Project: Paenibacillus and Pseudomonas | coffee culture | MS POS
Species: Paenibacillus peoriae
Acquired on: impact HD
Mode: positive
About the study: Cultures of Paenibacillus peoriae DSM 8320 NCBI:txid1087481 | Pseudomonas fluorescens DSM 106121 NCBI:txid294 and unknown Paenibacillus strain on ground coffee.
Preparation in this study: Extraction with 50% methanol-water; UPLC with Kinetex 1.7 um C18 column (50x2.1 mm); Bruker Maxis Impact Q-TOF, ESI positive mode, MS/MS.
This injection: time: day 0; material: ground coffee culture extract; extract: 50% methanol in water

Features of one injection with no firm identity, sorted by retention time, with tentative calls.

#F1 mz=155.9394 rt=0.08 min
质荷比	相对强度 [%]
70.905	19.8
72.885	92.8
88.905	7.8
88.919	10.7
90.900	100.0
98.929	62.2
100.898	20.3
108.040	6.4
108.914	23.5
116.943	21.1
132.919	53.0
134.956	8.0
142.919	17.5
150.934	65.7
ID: Reads as inorganic or metal-containing ion.

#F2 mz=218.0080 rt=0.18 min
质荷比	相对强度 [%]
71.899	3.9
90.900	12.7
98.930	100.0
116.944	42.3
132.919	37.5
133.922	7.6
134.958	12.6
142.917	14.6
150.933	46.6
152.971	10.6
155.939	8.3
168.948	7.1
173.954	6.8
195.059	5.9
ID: Reads as inorganic or metal-containing ion.

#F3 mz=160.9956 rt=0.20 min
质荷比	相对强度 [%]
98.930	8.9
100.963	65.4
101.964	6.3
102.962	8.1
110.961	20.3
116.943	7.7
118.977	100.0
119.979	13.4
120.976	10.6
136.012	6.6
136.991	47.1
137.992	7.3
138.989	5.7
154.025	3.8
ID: Reads as inorganic or metal-containing ion.

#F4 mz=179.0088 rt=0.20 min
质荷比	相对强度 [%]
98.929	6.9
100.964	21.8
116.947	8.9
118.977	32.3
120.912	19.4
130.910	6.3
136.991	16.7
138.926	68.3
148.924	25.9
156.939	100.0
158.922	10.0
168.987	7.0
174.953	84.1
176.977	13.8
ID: Reads as inorganic or metal-containing ion.

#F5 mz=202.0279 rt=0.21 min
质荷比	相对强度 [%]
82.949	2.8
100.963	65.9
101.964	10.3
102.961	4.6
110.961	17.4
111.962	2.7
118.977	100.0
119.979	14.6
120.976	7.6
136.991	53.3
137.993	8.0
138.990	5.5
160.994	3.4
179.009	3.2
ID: Reads as inorganic or metal-containing ion.

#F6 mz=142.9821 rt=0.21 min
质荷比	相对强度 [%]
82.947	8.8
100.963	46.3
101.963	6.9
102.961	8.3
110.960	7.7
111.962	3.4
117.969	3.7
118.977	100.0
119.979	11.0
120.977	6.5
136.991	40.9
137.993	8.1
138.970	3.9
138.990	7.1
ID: Reads as inorganic or metal-containing ion.

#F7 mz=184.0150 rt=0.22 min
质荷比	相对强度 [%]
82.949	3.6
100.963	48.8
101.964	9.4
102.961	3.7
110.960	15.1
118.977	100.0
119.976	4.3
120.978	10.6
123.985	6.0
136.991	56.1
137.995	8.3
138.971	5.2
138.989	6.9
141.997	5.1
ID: Reads as inorganic or metal-containing ion.

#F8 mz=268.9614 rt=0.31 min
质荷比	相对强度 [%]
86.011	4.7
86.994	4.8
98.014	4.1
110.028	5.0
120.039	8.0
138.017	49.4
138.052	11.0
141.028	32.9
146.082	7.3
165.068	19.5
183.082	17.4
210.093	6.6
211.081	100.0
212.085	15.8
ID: No confident match or formula.

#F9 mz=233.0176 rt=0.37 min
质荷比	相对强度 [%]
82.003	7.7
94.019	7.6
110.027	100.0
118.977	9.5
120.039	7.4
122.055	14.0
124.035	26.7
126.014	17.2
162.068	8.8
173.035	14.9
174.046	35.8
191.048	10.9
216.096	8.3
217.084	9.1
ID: Probably not a sample metabolite as such: calcium adduct ion, CaC10H11NOS+.

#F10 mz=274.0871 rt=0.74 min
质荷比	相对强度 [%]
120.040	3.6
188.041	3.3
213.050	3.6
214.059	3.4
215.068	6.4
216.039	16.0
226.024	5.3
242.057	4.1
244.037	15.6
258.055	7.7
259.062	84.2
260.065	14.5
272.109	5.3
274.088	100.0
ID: Ranked ion formulas (unconfirmed): C10H16N3O4S+, score 0.13.

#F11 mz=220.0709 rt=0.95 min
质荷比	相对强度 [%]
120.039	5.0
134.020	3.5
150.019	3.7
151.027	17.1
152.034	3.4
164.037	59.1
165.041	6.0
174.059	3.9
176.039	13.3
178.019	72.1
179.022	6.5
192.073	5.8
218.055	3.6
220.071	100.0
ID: Tentative composition C10H10N3O3+. This scan alone may not settle the call. Much of the strong signal is not assigned to this ion.

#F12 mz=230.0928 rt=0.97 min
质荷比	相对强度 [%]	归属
144.044	2.0
154.030	3.0
172.043	7.5
182.029	2.2
200.042	36.1
201.046	4.6
214.060	3.7
215.068	100.0	C11H9N3O2+•
216.071	12.4
230.093	59.0	C12H12N3O2+ precursor
ID: Tentative composition C12H12N3O2+.

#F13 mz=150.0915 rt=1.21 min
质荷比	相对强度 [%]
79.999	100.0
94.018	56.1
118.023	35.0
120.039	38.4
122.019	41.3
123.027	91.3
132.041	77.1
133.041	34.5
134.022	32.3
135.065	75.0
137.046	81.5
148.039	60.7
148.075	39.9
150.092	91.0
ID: Tentative composition C9H12NO+. This scan alone may not settle the call. Much of the strong signal is not assigned to this ion.

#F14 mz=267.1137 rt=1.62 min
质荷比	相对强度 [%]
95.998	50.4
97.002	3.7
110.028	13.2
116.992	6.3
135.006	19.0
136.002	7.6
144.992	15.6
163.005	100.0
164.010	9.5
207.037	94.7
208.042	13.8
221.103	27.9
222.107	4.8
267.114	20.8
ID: Probably not a sample metabolite as such: calcium adduct ion, CaC10H19N4O2+.

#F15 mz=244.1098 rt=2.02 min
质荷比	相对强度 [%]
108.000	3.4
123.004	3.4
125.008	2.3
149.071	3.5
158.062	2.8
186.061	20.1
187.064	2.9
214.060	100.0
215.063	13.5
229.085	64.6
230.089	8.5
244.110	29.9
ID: Ranked ion formulas (unconfirmed): C13H14N3O2+, score 0.19.

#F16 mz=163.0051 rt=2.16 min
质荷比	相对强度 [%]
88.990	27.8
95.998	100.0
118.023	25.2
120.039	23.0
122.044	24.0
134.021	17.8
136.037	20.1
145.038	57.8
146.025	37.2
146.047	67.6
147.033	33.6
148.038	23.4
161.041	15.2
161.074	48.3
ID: Probably not a sample metabolite as such: magnesium adduct ion, MgC5H5N3S+.

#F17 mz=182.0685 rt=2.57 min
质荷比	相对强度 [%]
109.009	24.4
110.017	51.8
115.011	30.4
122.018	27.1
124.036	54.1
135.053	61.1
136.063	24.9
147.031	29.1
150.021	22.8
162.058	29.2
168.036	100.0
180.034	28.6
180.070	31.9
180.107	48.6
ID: Precursor loses H2O + NH3 to 147.031, CH2O2 to 136.063.

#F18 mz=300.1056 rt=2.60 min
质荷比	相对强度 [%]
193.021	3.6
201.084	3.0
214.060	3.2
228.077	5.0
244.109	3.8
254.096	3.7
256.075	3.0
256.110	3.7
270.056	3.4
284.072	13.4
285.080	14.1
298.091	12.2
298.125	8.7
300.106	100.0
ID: No annotation.

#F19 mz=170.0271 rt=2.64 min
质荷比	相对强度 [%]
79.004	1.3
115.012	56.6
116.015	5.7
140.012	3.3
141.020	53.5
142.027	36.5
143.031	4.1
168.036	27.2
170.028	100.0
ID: Probably not a sample metabolite as such: calcium adduct ion, CaC9H8N+.

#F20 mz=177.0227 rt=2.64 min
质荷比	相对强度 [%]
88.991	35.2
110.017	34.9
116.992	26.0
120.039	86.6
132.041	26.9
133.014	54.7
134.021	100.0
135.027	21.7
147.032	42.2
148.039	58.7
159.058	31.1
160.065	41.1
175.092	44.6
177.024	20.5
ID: Probably not a sample metabolite as such: calcium adduct ion, CaC5H12NOCl+.

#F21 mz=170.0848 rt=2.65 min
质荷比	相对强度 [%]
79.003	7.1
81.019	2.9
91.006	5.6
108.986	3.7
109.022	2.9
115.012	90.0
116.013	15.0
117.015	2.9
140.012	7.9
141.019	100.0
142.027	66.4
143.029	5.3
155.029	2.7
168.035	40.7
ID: Probably not a sample metabolite as such: calcium adduct ion, CaC7H16NO+.

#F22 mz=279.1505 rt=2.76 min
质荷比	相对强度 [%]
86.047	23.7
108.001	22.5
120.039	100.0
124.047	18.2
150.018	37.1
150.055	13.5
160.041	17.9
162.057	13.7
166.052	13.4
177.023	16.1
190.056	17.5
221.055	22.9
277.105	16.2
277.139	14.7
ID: Tentative composition C18H19N2O+. Much of the strong signal is not assigned to this ion.

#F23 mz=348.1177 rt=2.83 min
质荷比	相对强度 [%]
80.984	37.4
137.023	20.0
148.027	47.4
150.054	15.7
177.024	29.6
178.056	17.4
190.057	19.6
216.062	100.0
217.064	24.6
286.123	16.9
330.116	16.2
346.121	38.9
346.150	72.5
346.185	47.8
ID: Unknown.

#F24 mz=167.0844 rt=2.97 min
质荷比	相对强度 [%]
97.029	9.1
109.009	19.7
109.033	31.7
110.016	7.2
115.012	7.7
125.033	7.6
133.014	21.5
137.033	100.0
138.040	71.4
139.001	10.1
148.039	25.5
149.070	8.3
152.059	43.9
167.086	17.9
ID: No annotation.

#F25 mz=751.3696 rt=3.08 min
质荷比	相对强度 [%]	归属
166.054	21.8
197.100	23.2
233.104	36.9	C11H13N4O2+
261.103	46.6
263.118	91.8	C17H15N2O+
326.158	51.5
360.179	29.4
461.233	19.8
489.230	86.1
490.232	22.5
748.311	20.8
748.406	19.9
749.362	21.9
751.370	100.0	C38H51N6O10+ precursor
ID: Tentative composition C38H51N6O10+. The call may need more than this one scan.
Structure candidates for C38H50N6O10 [M+H]+, most likely first: 35% CC(C)C(NC(=O)C1CCCN1C(=O)C(N)Cc1ccc(O)cc1)C(=O)NC(CCC(=O)O)C(=O)N1CCCC1C(=O)NC(Cc1ccccc1)C(=O)O | 65% other

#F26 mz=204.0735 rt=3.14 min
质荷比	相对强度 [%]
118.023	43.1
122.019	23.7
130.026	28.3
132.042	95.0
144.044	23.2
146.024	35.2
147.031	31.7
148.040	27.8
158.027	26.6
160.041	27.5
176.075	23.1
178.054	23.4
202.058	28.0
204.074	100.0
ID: Probably not a sample metabolite as such: calcium adduct ion, CaC7H18NOS+.

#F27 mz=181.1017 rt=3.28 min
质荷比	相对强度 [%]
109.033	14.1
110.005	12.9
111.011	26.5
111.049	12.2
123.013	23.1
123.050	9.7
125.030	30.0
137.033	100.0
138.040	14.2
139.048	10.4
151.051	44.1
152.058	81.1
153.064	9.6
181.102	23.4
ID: No annotation.

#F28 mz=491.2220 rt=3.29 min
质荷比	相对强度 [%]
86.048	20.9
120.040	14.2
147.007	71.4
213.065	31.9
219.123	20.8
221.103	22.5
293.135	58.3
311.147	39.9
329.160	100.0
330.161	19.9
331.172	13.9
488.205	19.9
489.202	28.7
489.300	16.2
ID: No confident match or formula.

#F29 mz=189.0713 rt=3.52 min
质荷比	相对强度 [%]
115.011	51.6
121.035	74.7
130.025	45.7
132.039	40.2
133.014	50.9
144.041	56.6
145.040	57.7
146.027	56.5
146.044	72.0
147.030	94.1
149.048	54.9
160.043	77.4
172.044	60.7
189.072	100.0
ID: Precursor loses NH3 to 172.044.
